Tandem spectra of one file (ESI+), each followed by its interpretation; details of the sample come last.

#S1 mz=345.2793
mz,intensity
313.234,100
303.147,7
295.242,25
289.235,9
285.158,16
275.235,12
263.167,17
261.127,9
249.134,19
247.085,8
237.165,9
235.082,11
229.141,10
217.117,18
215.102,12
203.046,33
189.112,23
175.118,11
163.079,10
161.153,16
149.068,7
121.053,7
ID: Ion formula probably C23H37O2+. Much of the strong signal is not assigned to this ion. tR 30.9 min.

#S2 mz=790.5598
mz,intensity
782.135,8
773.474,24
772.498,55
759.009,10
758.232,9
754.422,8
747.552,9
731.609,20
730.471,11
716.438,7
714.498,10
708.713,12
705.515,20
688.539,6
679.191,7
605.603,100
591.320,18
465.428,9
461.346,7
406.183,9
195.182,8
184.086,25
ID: Ion formula probably C42H81NO10P+. tR 31.0 min.

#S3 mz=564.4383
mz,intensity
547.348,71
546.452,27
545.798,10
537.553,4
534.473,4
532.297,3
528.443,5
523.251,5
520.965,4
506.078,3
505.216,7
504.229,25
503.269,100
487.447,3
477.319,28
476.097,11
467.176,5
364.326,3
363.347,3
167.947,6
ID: Ion formula C30H63NO6P+; adduct and structure open. This scan alone may not settle the call. Much of the strong signal is not assigned to this ion. tR 31.1 min.

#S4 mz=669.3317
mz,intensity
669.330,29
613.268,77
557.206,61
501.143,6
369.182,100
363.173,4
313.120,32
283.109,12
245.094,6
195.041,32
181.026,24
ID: Losses from the precursor: C4H8 to 613.268. Tentative formulas, best first: C41H46N2NaO5+ (100% of fragment height). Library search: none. tR 31.8 min.

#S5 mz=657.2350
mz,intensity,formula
647.898,10,
640.251,25,
639.270,13,
614.524,21,
610.412,9,
596.936,8,
495.466,9,
468.428,11,
454.237,26,
449.271,16,
447.376,12,
415.280,13,
383.253,18,C20H35N2O5+
366.121,65,
299.158,9,
298.277,11,
292.934,8,
292.061,100,C17H10NO4+
274.129,46,C12H20NO6+
204.146,68,
179.031,9,C4H7N2O6+
155.201,9,
ID: C25H41N2O18+; most likely C25H42N2O19 as [M+H-H2O]+. No structure assigned. This scan alone may not settle the call. tR 32.3 min.
Ranked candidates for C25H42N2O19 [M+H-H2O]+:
  Adgggg, CC(=O)NC1C(O)CC(OC2C(O)C(CO)OC(OC3C(O)C(CO)OC(O)C3NC(C)=O)C2O)(C(=O)O)OC1C(O)C(O)CO: 0.26
  CC(=O)NC1C(O)CC(OC2C(O)C(CO)OC(OC3C(O)C(O)OC(CO)C3O)C2NC(C)=O)(C(=O)O)OC1C(O)C(O)CO: 0.06
  CC(=O)NC1C(O)CC(OC2C(O)C(CO)OC(OC3C(CO)OC(O)C(O)C3O)C2NC(C)=O)(C(=O)O)OC1C(O)C(O)CO: 0.05
  3-Sialyl-N-acetyllactosamine, CC(=O)NC1OC(CO)C(OC2OC(CO)C(O)C(OC3(C(=O)O)CC(O)C(NC(C)=O)C(C(O)C(O)CO)O3)C2O)C(O)C1O: 0.04
  beta-Galp-(1->3)-[beta-Neup5Ac-(2->6)]-GalpNAc, CC(=O)NC1C(O)CC(OCC2OC(O)C(NC(C)=O)C(OC3OC(CO)C(O)C(O)C3O)C2O)(C(=O)O)OC1C(O)C(O)CO: 0.04
  something else: 0.55

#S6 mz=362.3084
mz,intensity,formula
362.311,4,precursor
345.283,100,C20H41O2S+ (NH3 lost)
313.256,39,C19H37OS+ (CH7NO lost)
295.232,23,
285.275,11,
275.187,3,
271.218,10,
261.261,5,
247.247,3,
233.172,3,
229.183,5,
217.185,4,
215.197,3,
203.154,5,
201.157,3,
187.153,4,
181.091,4,
177.080,4,
167.151,4,
151.126,4,
147.053,3,
135.142,3,
ID: Ion formula probably C20H44NO2S+. tR 32.5 min.

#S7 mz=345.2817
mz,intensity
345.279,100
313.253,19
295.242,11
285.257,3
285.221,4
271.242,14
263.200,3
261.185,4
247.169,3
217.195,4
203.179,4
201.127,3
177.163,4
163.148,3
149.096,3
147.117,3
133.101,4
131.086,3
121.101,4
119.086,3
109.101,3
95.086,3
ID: Low-mass fragments fit 133.101 C10H13+, 131.086 C10H11+, 121.101 C9H13+, 119.086 C9H11+, 109.101 C8H13+, 95.086 C7H11+. Formula: undetermined. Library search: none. tR 32.5 min.

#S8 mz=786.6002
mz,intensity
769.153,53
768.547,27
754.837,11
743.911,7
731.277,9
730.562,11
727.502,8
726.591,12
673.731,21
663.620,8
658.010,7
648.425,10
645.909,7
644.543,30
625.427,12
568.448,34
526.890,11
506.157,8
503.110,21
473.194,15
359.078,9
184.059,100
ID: Ion formula probably C44H85NO8P+. tR 33.8 min.

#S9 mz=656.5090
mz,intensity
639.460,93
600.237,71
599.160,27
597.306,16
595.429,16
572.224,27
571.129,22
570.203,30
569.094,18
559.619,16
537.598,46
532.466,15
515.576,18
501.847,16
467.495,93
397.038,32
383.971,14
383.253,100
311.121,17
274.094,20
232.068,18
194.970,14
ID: Ion formula C37H70NO8+; adduct and structure open. This scan alone may not settle the call. tR 34.0 min.

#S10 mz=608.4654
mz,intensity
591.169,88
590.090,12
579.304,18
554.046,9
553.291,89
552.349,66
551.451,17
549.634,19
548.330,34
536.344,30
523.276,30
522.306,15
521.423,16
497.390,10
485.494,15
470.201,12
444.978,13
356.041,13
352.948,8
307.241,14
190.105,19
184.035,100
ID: Ion formula probably C32H67NO7P+. Much of the strong signal is not assigned to this ion. tR 34.1 min.

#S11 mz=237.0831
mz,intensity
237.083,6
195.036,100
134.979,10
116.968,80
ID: Probably not a sample metabolite as such: calcium adduct ion, CaC8H21O3S+. tR 34.5 min.

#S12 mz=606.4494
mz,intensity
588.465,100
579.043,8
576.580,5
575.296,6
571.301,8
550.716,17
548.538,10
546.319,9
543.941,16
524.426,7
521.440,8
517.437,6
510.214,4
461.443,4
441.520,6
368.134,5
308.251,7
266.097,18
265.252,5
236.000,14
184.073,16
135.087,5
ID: Ion formula probably C32H65NO7P+. tR 34.5 min.

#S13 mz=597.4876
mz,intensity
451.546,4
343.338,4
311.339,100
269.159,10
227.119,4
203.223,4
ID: Ion formula probably C39H65O4+. Much of the strong signal is not assigned to this ion. tR 34.7 min.

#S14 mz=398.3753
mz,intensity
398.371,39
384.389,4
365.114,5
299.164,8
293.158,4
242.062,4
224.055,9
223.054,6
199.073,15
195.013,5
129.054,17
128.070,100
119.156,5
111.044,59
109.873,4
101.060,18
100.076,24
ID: Low-mass fragments fit 128.070 C6H10NO2+, 111.044 C6H7O2+, 101.060 C5H9O2+, 100.076 C5H10NO+. Formula: undetermined. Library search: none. tR 34.7 min.

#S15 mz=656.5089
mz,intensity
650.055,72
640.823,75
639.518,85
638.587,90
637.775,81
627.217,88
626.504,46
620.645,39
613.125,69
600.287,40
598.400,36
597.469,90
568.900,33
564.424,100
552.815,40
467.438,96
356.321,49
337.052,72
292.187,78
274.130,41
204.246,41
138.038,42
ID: Ion formula C37H70NO8+; adduct and structure open. This scan alone may not settle the call. tR 34.9 min.

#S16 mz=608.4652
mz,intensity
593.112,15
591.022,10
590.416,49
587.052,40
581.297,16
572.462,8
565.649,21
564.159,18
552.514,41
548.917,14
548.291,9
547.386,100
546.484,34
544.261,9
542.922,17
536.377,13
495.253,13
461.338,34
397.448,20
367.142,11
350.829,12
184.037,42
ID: Ion formula probably C32H67NO7P+. tR 35.1 min.

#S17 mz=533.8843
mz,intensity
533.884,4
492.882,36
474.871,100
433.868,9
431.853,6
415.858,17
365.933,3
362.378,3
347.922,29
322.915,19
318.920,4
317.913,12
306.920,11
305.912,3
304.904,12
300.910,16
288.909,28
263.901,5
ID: Likely inorganic or metal-containing ion. tR 35.4 min.

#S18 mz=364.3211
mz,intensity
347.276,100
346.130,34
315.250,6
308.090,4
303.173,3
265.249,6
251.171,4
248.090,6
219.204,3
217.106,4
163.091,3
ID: Ion formula probably C23H42NO2+. Much of the strong signal is not assigned to this ion. tR 35.6 min.

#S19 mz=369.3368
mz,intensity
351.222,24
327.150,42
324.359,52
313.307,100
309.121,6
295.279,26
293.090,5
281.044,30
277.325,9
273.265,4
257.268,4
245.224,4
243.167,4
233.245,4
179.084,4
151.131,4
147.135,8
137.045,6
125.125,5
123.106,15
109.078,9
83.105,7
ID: Ion formula C23H45O3+; adduct and structure open. This scan alone may not settle the call. tR 35.6 min.

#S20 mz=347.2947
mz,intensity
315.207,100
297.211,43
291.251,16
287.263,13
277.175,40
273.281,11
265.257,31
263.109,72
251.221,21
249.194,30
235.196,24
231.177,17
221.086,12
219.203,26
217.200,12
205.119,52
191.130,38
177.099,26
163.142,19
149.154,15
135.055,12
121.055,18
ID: Ion formula C23H39O2+; adduct and structure open. This scan alone may not settle the call. Much of the strong signal is not assigned to this ion. tR 35.7 min.

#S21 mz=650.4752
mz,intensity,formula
642.363,8,
639.949,5,
633.434,8,
632.251,15,
618.432,10,
609.373,4,
605.850,5,
590.011,4,
578.119,7,
565.809,6,
560.924,8,
494.366,4,
480.391,8,
441.257,7,
422.253,3,
421.325,3,
415.067,6,
364.305,5,C19H42NO5+
183.976,100,
ID: Ion formula probably C34H69NO8P+. Likely class: Glycerophospholipids. tR 36.1 min.

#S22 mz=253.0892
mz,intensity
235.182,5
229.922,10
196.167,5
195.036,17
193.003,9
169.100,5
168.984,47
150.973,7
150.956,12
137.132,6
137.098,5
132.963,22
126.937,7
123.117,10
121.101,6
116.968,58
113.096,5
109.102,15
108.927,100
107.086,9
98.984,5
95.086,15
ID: Low-mass fragments fit 123.117 C9H15+, 121.101 C9H13+, 113.096 C7H13O+, 109.102 C8H13+, 107.086 C8H11+, 95.086 C7H11+. Formula: undetermined. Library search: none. tR 36.1 min.

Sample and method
Organism or sample type: Homo sapiens
Acquired on: LTQ Orbitrap Velos
Time: 36 h
Material: cultured lung cells, lipid extract
Strain: Calu-3
Treatment: mock infection
Method: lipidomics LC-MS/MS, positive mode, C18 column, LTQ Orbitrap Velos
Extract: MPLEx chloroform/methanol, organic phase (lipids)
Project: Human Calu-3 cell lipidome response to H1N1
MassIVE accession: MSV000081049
